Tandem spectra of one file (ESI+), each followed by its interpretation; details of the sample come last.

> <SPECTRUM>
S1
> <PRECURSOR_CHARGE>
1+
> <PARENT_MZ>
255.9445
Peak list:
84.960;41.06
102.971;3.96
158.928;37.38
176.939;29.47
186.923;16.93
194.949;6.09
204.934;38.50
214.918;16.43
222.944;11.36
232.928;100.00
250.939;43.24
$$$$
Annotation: Reads as inorganic or metal-containing ion. Confidence 0.80. Observed at 0.3 min.

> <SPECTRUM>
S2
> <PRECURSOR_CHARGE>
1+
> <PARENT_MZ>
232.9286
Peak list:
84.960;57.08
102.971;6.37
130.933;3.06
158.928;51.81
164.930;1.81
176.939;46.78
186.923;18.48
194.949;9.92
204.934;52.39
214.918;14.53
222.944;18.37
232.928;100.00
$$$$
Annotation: Reads as inorganic or metal-containing ion. Confidence 0.80. Observed at 0.3 min.

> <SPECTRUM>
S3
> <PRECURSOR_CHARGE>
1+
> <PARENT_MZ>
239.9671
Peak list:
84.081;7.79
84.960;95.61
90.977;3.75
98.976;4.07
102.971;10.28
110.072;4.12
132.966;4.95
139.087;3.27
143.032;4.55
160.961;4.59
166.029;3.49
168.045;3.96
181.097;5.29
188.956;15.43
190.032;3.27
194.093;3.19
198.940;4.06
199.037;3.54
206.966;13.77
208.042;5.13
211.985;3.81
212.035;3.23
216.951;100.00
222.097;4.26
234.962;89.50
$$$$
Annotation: Reads as inorganic or metal-containing ion. Confidence 0.80. Observed at 0.3 min.

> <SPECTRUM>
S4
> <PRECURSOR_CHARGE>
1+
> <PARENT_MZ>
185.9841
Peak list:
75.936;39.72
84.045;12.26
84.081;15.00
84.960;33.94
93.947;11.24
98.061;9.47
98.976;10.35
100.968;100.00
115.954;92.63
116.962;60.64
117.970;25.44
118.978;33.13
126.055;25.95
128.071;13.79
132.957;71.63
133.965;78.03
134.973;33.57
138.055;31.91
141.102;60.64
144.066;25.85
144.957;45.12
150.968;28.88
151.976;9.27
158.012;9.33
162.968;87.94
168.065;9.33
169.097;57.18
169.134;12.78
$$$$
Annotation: Reads as inorganic or metal-containing ion. Confidence 0.80. Observed at 0.3 min.

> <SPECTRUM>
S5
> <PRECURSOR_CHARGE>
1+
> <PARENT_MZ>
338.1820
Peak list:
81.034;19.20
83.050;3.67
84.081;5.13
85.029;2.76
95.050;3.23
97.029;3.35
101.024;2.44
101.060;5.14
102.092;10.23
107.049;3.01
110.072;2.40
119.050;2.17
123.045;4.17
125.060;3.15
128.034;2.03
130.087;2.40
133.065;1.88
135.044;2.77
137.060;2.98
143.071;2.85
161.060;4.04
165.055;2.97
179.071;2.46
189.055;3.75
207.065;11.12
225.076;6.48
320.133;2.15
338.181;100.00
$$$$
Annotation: Ion C15H24N5O4+, likely [M+H]+ of C15H23N5O4; structure open. A better scan would help confirm this. Confidence 0.80. Observed at 0.4 min.
Peak assignments: 81.034 C5H5O+ | 83.050 C5H7O+ | 84.081 C5H10N+ | 85.029 C4H5O2+ | 95.050 C6H7O+ | 97.029 C5H5O2+ | 101.024 C4H5O3+ | 101.060 C5H9O2+ | 102.092 C5H12NO+ | 107.049 C7H7O+ | 110.072 C5H8N3+ | 119.050 C8H7O+ | 123.045 C7H7O2+ | 125.060 C7H9O2+ | 128.034 C5H6NO3+ | 130.087 C6H12NO2+ | 133.065 C9H9O+ | 135.044 C8H7O2+ | 137.060 C8H9O2+ | 143.071 C7H11O3+ | 161.060 C10H9O2+ | 165.055 C9H9O3+ | 179.071 C10H11O3+ | 189.055 C11H9O3+ | 207.065 C11H11O4+ | 225.076 C9H11N3O4+• | 338.181 C15H24N5O4+ (precursor)
Chance of each structure for C15H23N5O4 [M+H]+: Kyotorphin, N=C(N)NCCCC(NC(=O)C(N)Cc1ccc(O)cc1)C(=O)O 34% | something else 66%

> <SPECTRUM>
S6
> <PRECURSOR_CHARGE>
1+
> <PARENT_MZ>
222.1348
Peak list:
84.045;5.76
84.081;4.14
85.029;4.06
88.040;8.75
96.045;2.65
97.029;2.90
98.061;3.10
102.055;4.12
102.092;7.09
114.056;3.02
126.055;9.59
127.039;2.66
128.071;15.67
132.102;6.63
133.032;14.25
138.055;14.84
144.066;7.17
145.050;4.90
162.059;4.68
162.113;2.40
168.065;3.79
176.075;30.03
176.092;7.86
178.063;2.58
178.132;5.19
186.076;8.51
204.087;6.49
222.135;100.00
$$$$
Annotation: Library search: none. No confident formula. Precursor loses C2H6O to 176.092. Small ions: 162.113 C7H16NO3+, 132.102 C6H14NO2+, 102.092 C5H12NO+, 102.055 C4H8NO2+, 88.040 C3H6NO2+, 84.081 C5H10N+. Observed at 0.4 min.

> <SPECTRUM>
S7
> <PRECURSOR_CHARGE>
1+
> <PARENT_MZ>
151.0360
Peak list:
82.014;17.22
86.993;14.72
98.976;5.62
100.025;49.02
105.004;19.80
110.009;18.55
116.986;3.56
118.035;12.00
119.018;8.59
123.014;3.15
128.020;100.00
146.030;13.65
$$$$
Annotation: Reads as magnesium adduct ion (MgC5H7N2O2+). Confidence 0.79. Observed at 0.4 min.

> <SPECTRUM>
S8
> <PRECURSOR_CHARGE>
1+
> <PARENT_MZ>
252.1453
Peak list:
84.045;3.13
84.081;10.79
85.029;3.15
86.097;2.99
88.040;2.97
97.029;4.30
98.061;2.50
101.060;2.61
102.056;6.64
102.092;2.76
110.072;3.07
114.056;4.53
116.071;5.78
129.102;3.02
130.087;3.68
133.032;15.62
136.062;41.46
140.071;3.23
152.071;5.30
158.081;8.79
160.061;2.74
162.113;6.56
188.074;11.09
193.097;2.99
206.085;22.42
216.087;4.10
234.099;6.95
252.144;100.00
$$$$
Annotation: Tentative composition C10H22NO6+. The call may need more than this one scan. Observed at 0.4 min.

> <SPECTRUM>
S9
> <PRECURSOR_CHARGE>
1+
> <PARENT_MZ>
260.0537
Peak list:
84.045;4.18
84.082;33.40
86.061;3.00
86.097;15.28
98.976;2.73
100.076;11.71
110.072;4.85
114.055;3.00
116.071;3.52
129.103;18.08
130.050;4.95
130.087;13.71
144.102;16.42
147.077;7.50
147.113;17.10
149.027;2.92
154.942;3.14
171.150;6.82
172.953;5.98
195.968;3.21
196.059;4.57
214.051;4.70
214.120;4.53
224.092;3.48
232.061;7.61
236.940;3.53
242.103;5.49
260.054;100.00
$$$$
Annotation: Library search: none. No confident formula. Small ions: 130.050 C5H8NO3+, 116.071 C5H10NO2+, 114.055 C5H8NO2+, 100.076 C5H10NO+, 86.061 C4H8NO+, 84.045 C4H6NO+. Observed at 0.4 min.

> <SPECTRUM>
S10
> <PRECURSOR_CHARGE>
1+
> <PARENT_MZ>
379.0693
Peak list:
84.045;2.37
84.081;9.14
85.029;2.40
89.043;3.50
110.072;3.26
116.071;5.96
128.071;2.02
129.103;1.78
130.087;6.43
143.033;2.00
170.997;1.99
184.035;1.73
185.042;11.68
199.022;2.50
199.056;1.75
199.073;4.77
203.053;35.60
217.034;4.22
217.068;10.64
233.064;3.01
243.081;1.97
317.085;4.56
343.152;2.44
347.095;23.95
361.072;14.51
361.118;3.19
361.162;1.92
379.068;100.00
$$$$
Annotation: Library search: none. No confident formula. Small ions: 130.087 C6H12NO2+, 129.103 C6H13N2O+, 128.071 C6H10NO2+, 116.071 C5H10NO2+, 85.029 C4H5O2+, 84.081 C5H10N+, 84.045 C4H6NO+. Possible markers: 84.081 (lysine or pipecolate immonium). Observed at 0.4 min.

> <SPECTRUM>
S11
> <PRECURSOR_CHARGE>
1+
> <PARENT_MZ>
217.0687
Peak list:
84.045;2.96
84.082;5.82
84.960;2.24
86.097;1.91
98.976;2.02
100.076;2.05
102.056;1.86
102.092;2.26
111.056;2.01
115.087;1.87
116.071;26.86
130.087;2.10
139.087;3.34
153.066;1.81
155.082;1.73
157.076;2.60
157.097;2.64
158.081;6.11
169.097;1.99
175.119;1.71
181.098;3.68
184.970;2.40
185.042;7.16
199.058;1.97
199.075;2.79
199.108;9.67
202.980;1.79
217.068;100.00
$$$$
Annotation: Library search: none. No confident formula. Precursor loses CH4O to 185.042. Small ions: 157.076 C10H9N2+, 111.056 C5H7N2O+, 84.045 C4H6NO+. Observed at 0.4 min.

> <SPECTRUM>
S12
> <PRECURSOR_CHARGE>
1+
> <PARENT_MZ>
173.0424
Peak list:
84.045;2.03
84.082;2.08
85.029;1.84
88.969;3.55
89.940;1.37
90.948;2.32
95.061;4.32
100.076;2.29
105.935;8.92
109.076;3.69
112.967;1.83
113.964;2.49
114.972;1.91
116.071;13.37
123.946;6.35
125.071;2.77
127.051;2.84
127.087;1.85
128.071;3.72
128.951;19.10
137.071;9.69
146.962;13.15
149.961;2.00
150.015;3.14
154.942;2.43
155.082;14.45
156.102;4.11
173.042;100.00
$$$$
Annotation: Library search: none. No confident formula. Small ions: 127.051 C5H7N2O2+. Observed at 0.4 min.

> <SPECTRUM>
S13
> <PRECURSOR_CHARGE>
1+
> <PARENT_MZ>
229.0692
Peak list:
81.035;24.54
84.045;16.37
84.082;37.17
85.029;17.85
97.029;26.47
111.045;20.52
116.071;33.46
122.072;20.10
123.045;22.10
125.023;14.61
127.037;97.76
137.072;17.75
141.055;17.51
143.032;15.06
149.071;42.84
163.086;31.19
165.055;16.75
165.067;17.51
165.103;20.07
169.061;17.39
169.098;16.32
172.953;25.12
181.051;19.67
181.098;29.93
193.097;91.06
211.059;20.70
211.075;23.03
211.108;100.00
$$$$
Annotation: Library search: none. No confident formula. Precursor loses H2O to 211.059. Small ions: 169.061 C7H9N2O3+, 141.055 C7H9O3+, 137.072 C7H9N2O+, 85.029 C4H5O2+, 84.045 C4H6NO+. Possible markers: 84.045 (glutamate or glutamine fragment). Observed at 0.4 min.

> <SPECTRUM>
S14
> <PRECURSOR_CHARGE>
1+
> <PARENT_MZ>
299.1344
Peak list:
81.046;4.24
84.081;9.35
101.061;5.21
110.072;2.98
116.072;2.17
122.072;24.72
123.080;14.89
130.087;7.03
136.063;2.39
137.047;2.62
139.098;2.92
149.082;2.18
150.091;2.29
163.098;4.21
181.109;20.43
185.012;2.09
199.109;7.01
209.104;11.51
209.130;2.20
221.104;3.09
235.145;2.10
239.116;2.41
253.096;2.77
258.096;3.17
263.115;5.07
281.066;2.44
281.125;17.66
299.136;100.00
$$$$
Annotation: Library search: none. Tentative formulas, best first: C12H19N4O5+ (97% of fragment height). If right, neutral C12H18N4O5, [M+H]+. Under C12H19N4O5+: fragment formulas: 281.125 C12H17N4O4+, 263.115 C12H15N4O3+, 221.104 C10H13N4O2+, 209.104 C9H13N4O2+, 199.109 C9H15N2O3+, 181.109 C8H13N4O+, 163.098 C8H11N4+, 150.091 C9H12NO+, 149.082 C7H9N4+, 139.098 C6H11N4+, 137.047 C5H5N4O+, 130.087 C6H12NO2+, 122.072 C6H8N3+, 110.072 C5H8N3+, 101.061 C5H9O2+, 84.081 C5H10N+, 81.046 C4H5N2+. Precursor loses H2O to 281.125. Observed at 0.4 min.

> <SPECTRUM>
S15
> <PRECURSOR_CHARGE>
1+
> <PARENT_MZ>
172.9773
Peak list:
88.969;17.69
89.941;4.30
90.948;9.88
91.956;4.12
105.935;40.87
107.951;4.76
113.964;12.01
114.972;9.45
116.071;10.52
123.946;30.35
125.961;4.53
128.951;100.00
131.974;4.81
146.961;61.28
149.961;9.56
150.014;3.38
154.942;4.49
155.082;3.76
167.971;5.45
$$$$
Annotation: Reads as inorganic or metal-containing ion. Confidence 0.80. Observed at 0.5 min.

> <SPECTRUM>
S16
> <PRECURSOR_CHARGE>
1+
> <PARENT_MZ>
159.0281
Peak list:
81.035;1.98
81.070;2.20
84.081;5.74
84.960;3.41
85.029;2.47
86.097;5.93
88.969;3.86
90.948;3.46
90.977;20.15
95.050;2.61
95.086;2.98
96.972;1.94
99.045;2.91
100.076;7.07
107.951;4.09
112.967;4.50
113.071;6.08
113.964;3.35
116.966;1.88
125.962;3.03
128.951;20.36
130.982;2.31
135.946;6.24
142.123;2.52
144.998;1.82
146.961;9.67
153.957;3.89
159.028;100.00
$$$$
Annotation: Reads as inorganic or metal-containing ion. Confidence 0.80. Observed at 0.5 min.

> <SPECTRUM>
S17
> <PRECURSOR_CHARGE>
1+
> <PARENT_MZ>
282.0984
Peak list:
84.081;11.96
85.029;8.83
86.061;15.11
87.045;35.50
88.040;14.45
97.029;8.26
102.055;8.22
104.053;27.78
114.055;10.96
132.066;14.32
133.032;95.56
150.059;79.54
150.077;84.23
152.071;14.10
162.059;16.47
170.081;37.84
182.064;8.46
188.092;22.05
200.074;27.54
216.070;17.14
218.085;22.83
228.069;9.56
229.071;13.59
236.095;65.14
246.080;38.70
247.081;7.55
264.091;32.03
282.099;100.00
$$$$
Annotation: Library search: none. No confident formula. Small ions: 152.071 C8H10NO2+, 132.066 C5H10NO3+, 114.055 C5H8NO2+, 102.055 C4H8NO2+, 97.029 C5H5O2+, 88.040 C3H6NO2+, 87.045 C4H7O2+, 86.061 C4H8NO+, 85.029 C4H5O2+, 84.081 C5H10N+. Observed at 0.5 min.

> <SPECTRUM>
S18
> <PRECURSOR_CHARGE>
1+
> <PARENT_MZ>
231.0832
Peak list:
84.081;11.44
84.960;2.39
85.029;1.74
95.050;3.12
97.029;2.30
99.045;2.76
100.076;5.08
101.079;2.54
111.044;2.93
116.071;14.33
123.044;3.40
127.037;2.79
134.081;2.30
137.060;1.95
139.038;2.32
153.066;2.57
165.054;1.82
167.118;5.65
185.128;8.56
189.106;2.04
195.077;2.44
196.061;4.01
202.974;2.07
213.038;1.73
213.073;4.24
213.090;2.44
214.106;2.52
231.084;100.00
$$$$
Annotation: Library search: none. No confident formula. Precursor loses H2O to 213.073. Small ions: 95.050 C6H7O+. Observed at 0.5 min.

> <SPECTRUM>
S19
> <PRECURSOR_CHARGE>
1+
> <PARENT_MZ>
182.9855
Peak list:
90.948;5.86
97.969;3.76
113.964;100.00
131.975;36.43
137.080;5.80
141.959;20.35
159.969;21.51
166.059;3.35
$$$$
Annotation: Reads as inorganic or metal-containing ion. Confidence 0.80. Observed at 0.6 min.

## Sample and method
Organism: Mus musculus
Mass spectrometer: Q Exactive
This injection: method: C18 reverse phase, positive ESI, Q Exactive; health: healthy; extract: methanol-water (4:1); material: feces
Dataset: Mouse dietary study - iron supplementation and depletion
Keywords: Dietary study, iron, metals
